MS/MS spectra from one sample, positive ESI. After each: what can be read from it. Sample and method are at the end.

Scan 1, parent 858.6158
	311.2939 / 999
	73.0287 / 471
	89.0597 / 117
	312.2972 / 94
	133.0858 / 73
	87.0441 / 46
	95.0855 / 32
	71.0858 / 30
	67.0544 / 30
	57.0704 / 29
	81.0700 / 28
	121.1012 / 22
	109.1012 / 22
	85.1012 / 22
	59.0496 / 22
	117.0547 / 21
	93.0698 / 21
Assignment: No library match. Formula: undetermined. By mass alone: 89.0597 C4H9O2+, 73.0287 C3H5O2+. tR 8.7 min.

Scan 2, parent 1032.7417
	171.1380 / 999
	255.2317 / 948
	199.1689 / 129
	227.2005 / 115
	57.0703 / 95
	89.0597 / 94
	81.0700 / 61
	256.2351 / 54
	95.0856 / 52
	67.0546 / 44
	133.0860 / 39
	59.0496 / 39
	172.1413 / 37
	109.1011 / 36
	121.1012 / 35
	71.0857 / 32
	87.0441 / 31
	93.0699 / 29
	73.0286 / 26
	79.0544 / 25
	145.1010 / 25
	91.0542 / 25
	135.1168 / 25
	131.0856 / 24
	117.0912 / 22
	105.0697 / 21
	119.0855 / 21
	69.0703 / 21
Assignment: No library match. Formula: undetermined. By mass alone: 95.0856 C7H11+, 89.0597 C4H9O2+, 81.0700 C6H9+, 57.0703 C4H9+. tR 8.7 min.

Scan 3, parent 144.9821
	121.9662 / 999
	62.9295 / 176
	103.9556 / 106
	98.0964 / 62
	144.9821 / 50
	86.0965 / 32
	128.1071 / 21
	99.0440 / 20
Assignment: Reads as inorganic or metal-containing ion. tR 8.7 min.

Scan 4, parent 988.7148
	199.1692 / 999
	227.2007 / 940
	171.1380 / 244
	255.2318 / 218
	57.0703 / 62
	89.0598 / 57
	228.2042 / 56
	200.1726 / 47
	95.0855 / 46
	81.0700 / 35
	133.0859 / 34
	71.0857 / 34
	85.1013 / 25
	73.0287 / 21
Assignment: Ion C50H102NO17+, likely [M+NH4]+ of C50H98O17; structure open. tR 8.7 min.
Peak assignments: 255.2318 = C16H31O2+; 227.2007 = C14H27O2+; 199.1692 = C12H23O2+; 171.1380 = C10H19O2+; 95.0855 = C7H11+; 89.0598 = C4H9O2+; 57.0703 = C4H9+
Structure candidates for C50H98O17 [M+NH4]+, most likely first: CCCCCCCCCCCC(=O)OCCOCCOCCOCCOCCOCCOCCOCCOCCOCCOCCOCCOCCOCCOC(=O)CCCCCCCCC (in silico), p=16%; not listed, p=84%

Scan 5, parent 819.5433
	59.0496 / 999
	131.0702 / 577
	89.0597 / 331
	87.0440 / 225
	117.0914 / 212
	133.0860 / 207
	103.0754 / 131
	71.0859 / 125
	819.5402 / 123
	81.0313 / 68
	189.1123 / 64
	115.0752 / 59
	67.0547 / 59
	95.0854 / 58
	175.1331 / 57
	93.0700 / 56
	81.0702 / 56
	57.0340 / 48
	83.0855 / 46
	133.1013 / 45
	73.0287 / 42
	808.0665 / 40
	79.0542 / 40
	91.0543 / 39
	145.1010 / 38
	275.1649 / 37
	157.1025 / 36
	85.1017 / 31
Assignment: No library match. Formula: undetermined. By mass alone: 117.0914 C6H13O2+, 95.0854 C7H11+, 93.0700 C7H9+, 89.0597 C4H9O2+, 87.0440 C4H7O2+, 81.0702 C6H9+, 71.0859 C5H11+, 67.0547 C5H7+, 59.0496 C3H7O+. tR 8.7 min.

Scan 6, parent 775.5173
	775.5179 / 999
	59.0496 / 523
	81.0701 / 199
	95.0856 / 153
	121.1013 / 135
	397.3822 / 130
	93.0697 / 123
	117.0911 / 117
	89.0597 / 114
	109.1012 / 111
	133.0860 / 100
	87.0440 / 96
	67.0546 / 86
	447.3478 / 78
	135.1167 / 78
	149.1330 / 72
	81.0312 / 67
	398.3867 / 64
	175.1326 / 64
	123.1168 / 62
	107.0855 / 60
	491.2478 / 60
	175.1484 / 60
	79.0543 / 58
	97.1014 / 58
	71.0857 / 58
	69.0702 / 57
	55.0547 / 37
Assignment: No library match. Formula: undetermined. By mass alone: 149.1330 C11H17+, 135.1167 C10H15+, 123.1168 C9H15+, 121.1013 C9H13+, 117.0911 C6H13O2+, 109.1012 C8H13+, 107.0855 C8H11+, 97.1014 C7H13+, 95.0856 C7H11+, 93.0697 C7H9+, 89.0597 C4H9O2+, 87.0440 C4H7O2+, 81.0701 C6H9+, 79.0543 C6H7+, 71.0857 C5H11+, 69.0702 C5H9+, 67.0546 C5H7+, 59.0496 C3H7O+, 55.0547 C4H7+. tR 8.7 min.

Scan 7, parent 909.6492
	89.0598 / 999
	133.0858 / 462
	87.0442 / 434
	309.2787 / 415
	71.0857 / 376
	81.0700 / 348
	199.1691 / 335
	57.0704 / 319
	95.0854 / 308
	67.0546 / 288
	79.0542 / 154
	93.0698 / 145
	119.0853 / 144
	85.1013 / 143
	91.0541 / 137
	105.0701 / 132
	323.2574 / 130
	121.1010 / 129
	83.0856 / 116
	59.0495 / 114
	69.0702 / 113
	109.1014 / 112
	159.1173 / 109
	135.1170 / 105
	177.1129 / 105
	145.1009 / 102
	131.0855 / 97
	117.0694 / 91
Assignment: Ion C46H94NaO15+, likely [M+Na]+ of C46H94O15; structure open. Likely class: Organooxygen compounds. Another ion of the same compound would help confirm this. tR 8.7 min.
Peak assignments: 309.2787 = C20H37O2+; 199.1691 = C12H23O2+; 177.1129 = C8H17O4+; 159.1173 = C12H15+; 145.1009 = C11H13+; 135.1170 = C10H15+; 131.0855 = C10H11+; 121.1010 = C9H13+; 119.0853 = C9H11+; 117.0694 = C9H9+; 109.1014 = C8H13+; 105.0701 = C8H9+; 95.0854 = C7H11+; 93.0698 = C7H9+; 91.0541 = C7H7+; 89.0598 = C4H9O2+; 87.0442 = C4H7O2+; 85.1013 = C6H13+; 83.0856 = C6H11+; 81.0700 = C6H9+; 79.0542 = C6H7+; 71.0857 = C5H11+; 69.0702 = C5H9+; 67.0546 = C5H7+; 59.0495 = C3H7O+; 57.0704 = C4H9+

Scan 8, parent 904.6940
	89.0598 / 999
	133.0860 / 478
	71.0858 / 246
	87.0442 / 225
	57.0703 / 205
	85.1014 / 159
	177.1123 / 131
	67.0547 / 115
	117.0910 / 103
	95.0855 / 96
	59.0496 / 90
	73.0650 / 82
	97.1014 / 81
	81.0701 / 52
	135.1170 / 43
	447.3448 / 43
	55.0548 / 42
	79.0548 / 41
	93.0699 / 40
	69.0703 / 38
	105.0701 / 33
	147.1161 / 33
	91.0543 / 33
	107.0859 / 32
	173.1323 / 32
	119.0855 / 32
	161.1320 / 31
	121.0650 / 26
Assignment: Tentatively CCCCCCCCCCCCCCCCCCOCCOCCOCCOCCOCCOCCOCCOCCOCCOCCOCCOCCOCCOCCO or a related isomer (C46H94O15, [M+NH4]+). tR 8.7 min.
Peak assignments: 447.3448 = C28H47O4+; 177.1123 = C8H17O4+; 135.1170 = C10H15+; 117.0910 = C6H13O2+; 97.1014 = C7H13+; 95.0855 = C7H11+; 93.0699 = C7H9+; 89.0598 = C4H9O2+; 87.0442 = C4H7O2+; 85.1014 = C6H13+; 81.0701 = C6H9+; 79.0548 = C6H7+; 73.0650 = C4H9O+; 71.0858 = C5H11+; 67.0547 = C5H7+; 59.0496 = C3H7O+; 57.0703 = C4H9+; 55.0548 = C4H7+
Structure candidates for C46H94O15 [M+NH4]+, most likely first: CCCCCCCCCCCCCCCCCCOCCOCCOCCOCCOCCOCCOCCOCCOCCOCCOCCOCCOCCOCCO, p=65%; not listed, p=35%

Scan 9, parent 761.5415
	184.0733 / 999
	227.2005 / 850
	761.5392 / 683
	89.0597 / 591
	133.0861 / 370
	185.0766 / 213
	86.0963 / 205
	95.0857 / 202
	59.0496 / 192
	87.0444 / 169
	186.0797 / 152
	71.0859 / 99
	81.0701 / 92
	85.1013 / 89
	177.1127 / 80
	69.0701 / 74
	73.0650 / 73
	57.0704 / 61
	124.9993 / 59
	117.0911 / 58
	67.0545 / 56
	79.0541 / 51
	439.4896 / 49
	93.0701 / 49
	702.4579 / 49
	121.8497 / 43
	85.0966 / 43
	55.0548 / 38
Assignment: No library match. Formula: undetermined. By mass alone: 117.0911 C6H13O2+, 95.0857 C7H11+, 89.0597 C4H9O2+, 87.0444 C4H7O2+, 86.0963 C5H12N+, 85.1013 C6H13+, 81.0701 C6H9+, 79.0541 C6H7+, 73.0650 C4H9O+, 71.0859 C5H11+, 69.0701 C5H9+, 67.0545 C5H7+, 59.0496 C3H7O+, 57.0704 C4H9+. tR 8.7 min.

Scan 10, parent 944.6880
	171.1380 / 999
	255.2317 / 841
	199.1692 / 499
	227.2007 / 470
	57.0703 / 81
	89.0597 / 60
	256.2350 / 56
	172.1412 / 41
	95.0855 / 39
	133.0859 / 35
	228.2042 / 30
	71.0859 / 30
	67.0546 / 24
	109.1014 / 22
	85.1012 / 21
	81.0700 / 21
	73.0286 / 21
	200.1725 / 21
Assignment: Ion C48H98NO16+, likely [M+NH4]+ of C48H94O16; structure open. Likely class: Glycerolipids. tR 8.8 min.
Peak assignments: 255.2317 = C16H31O2+; 227.2007 = C14H27O2+; 199.1692 = C12H23O2+; 171.1380 = C10H19O2+; 89.0597 = C4H9O2+; 57.0703 = C4H9+
Structure candidates for C48H94O16 [M+NH4]+, most likely first: CCCCCCCCCCCCCC(=O)OCCOCCOCCOCCOCCOCCOCCOCCOCCOCCOCCOCCOCCOC(=O)CCCCCCC (in silico), p=11%; CCCCCCCCCCCC(=O)OCCOCCOCCOCCOCCOCCOCCOCCOCCOCCOCCOCCOCCOC(=O)CCCCCCCCC (in silico), p=10%; not listed, p=79%

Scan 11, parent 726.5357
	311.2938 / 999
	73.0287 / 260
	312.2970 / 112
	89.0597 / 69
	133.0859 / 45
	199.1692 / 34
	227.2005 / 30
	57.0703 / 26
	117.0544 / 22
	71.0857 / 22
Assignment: Tentatively CCCCCCCCCCCCCCCCCC(=O)OCCOCCOCCOCCOCCOCCOCCOCCOCCC(=O)O or a related isomer (C37H72O12, [M+NH4]+). tR 8.8 min.
Peak assignments: 311.2938 = C20H39O2+; 89.0597 = C4H9O2+; 73.0287 = C3H5O2+
Structure candidates for C37H72O12 [M+NH4]+, most likely first: CCCCCCCCCCCCCCCCCC(=O)OCCOCCOCCOCCOCCOCCOCCOCCOCCC(=O)O, p=58%; CCCCCCCCCCCCCCCCCC(=O)OCCOCCOCCOCCOCCOCCOCCOCCOCC(=O)OC, p=9%; not listed, p=33%

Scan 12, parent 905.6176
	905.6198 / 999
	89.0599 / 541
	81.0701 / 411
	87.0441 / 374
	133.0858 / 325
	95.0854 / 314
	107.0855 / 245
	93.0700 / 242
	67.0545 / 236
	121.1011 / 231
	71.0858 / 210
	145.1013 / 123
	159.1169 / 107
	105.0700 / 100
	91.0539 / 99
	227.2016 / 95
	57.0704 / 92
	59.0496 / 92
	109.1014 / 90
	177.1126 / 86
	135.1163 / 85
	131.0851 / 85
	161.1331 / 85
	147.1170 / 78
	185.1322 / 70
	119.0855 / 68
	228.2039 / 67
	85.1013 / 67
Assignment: Ion C46H90NaO15+, likely [M+Na]+ of C46H90O15; structure open. Another ion of the same compound would help confirm this. tR 8.8 min.
Peak assignments: 905.6198 = precursor; 227.2016 = C14H27O2+; 185.1322 = C14H17+; 177.1126 = C8H17O4+; 161.1331 = C12H17+; 159.1169 = C12H15+; 147.1170 = C11H15+; 145.1013 = C11H13+; 135.1163 = C10H15+; 131.0851 = C10H11+; 121.1011 = C9H13+; 119.0855 = C9H11+; 109.1014 = C8H13+; 107.0855 = C8H11+; 105.0700 = C8H9+; 95.0854 = C7H11+; 93.0700 = C7H9+; 91.0539 = C7H7+; 89.0599 = C4H9O2+; 87.0441 = C4H7O2+; 85.1013 = C6H13+; 81.0701 = C6H9+; 71.0858 = C5H11+; 67.0545 = C5H7+; 59.0496 = C3H7O+; 57.0704 = C4H9+

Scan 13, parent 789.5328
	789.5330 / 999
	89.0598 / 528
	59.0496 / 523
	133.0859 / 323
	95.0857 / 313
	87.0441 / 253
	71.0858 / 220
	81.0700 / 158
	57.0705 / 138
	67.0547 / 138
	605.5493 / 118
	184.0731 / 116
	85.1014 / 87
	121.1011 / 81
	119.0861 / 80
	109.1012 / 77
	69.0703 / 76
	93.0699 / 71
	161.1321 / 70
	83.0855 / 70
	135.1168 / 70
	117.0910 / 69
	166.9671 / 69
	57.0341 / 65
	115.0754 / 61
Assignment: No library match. Formula: undetermined. By mass alone: 161.1321 C12H17+, 135.1168 C10H15+, 121.1011 C9H13+, 119.0861 C9H11+, 109.1012 C8H13+, 95.0857 C7H11+, 93.0699 C7H9+, 89.0598 C4H9O2+, 87.0441 C4H7O2+, 85.1014 C6H13+, 83.0855 C6H11+, 81.0700 C6H9+, 71.0858 C5H11+, 69.0703 C5H9+, 67.0547 C5H7+, 59.0496 C3H7O+, 57.0705 C4H9+, 57.0341 C3H5O+. tR 8.8 min.

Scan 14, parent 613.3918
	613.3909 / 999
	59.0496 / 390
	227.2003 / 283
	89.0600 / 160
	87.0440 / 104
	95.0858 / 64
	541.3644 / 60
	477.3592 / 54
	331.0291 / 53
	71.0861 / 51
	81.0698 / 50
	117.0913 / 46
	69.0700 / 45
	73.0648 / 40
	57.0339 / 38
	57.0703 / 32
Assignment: Best ion formula, uncertain: C31H58NaO10+. A better scan would help confirm this. tR 8.8 min.
Peak assignments: 613.3909 = precursor; 477.3592 = C29H49O5+; 227.2003 = C14H27O2+; 117.0913 = C6H13O2+; 95.0858 = C7H11+; 89.0600 = C4H9O2+; 87.0440 = C4H7O2+; 81.0698 = C6H9+; 73.0648 = C4H9O+; 71.0861 = C5H11+; 69.0700 = C5H9+; 59.0496 = C3H7O+; 57.0703 = C4H9+; 57.0339 = C3H5O+

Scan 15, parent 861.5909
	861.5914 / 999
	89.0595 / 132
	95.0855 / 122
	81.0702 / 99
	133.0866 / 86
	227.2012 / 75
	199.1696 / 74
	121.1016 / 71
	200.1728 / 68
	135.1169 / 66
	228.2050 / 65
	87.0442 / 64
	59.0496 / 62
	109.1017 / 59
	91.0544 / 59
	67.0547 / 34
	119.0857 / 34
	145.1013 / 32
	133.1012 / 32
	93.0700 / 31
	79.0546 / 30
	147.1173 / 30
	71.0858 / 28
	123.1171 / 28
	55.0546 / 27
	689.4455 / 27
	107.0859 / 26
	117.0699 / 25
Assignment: Ion C44H86NaO14+, likely [M+Na]+ of C44H86O14; structure open. tR 8.8 min.
Peak assignments: 861.5914 = precursor; 689.4455 = C34H66NaO12+; 227.2012 = C14H27O2+; 199.1696 = C12H23O2+; 147.1173 = C11H15+; 145.1013 = C11H13+; 135.1169 = C10H15+; 123.1171 = C9H15+; 121.1016 = C9H13+; 119.0857 = C9H11+; 117.0699 = C9H9+; 109.1017 = C8H13+; 107.0859 = C8H11+; 95.0855 = C7H11+; 93.0700 = C7H9+; 91.0544 = C7H7+; 89.0595 = C4H9O2+; 87.0442 = C4H7O2+; 81.0702 = C6H9+; 79.0546 = C6H7+; 71.0858 = C5H11+; 67.0547 = C5H7+; 59.0496 = C3H7O+; 55.0546 = C4H7+
Structure candidates for C44H86O14 [M+Na]+, most likely first: CCCCCCCCCCCC(=O)OCCOCCOCCOCCOCCOCCOCCOCCOCCOCCOCCOC(=O)CCCCCCCCC, p=38%; not listed, p=62%

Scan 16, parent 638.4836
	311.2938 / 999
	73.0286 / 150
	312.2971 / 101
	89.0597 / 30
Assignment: Tentatively CCCCCCCCCCCCCCCCCC(=O)OCCOCCOCCOCCOCCOCCOCCC(=O)O or a related isomer (C33H64O10, [M+NH4]+). tR 8.8 min.
Peak assignments: 311.2938 = C20H39O2+; 73.0286 = C3H5O2+
Structure candidates for C33H64O10 [M+NH4]+, most likely first: CCCCCCCCCCCCCCCCCC(=O)OCCOCCOCCOCCOCCOCCOCCC(=O)O, p=67%; CCCCCCCCCCCCCCCCCC(=O)OCCOCCOCCOCCOCCOCCOCC(=O)OC, p=7%; CCCCCCCCCCCCCCCCCC(=O)OCCOCC(OCCO)C1OCC(OCCO)C1OCCCO, p=3%; not listed, p=23%

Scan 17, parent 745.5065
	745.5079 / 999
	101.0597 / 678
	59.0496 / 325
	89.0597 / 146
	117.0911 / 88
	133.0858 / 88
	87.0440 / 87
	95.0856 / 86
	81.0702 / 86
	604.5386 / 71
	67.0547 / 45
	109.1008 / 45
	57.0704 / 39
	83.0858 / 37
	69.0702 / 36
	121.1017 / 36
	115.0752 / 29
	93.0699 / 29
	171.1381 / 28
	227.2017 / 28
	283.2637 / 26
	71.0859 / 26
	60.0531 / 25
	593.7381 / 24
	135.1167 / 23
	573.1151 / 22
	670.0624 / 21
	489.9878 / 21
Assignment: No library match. Ranked ion formulas (unconfirmed): C38H74NaO12+ 0.18; C40H73O12+ 0.16. By mass alone: 121.1017 C9H13+, 109.1008 C8H13+, 95.0856 C7H11+, 89.0597 C4H9O2+, 87.0440 C4H7O2+, 83.0858 C6H11+, 81.0702 C6H9+, 69.0702 C5H9+, 67.0547 C5H7+, 59.0496 C3H7O+, 57.0704 C4H9+. tR 8.8 min.

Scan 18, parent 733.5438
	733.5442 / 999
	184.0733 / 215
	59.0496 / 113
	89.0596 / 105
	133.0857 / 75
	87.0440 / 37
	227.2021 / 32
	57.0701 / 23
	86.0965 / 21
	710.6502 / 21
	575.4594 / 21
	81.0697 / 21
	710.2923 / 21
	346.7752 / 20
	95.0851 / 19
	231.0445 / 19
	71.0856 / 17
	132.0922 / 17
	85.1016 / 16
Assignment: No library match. Formula: undetermined. By mass alone: 95.0851 C7H11+, 89.0596 C4H9O2+, 87.0440 C4H7O2+, 86.0965 C5H12N+, 85.1016 C6H13+, 81.0697 C6H9+, 71.0856 C5H11+, 59.0496 C3H7O+, 57.0701 C4H9+. tR 8.8 min.

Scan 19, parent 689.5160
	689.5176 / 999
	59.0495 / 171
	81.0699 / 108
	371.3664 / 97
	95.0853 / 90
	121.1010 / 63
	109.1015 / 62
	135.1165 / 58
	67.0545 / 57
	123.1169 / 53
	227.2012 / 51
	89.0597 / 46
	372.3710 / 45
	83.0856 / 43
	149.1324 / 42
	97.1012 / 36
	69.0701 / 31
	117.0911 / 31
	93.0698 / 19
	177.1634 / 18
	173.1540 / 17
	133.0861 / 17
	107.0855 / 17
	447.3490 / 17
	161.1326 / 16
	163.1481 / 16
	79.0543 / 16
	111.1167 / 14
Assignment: Tentatively CCCCCCCCCCCCOCC(C)OCC(C)OCC(C)OCC(C)OCC(C)OCC(C)OCCOCCOCCO or a related isomer (C36H74O10, [M+Na]+). Another ion of the same compound would help confirm this. tR 8.8 min.
Peak assignments: 689.5176 = precursor; 227.2012 = C14H27O2+; 177.1634 = C13H21+; 173.1540 = C10H21O2+; 163.1481 = C12H19+; 161.1326 = C12H17+; 149.1324 = C11H17+; 135.1165 = C10H15+; 123.1169 = C9H15+; 121.1010 = C9H13+; 117.0911 = C6H13O2+; 111.1167 = C8H15+; 109.1015 = C8H13+; 107.0855 = C8H11+; 97.1012 = C7H13+; 95.0853 = C7H11+; 93.0698 = C7H9+; 83.0856 = C6H11+; 81.0699 = C6H9+; 79.0543 = C6H7+; 69.0701 = C5H9+; 67.0545 = C5H7+; 59.0495 = C3H7O+

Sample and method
Species: Homo sapiens
Acquired on: Q Exactive
Study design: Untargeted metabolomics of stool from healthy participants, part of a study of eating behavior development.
This injection: clinical group: healthy; material: stool; method: C18 RP-UHPLC, Q Exactive, positive mode; extract: ethanol-water (9:1)
Study: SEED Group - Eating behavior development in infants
Tags: Metabolomics
Accession: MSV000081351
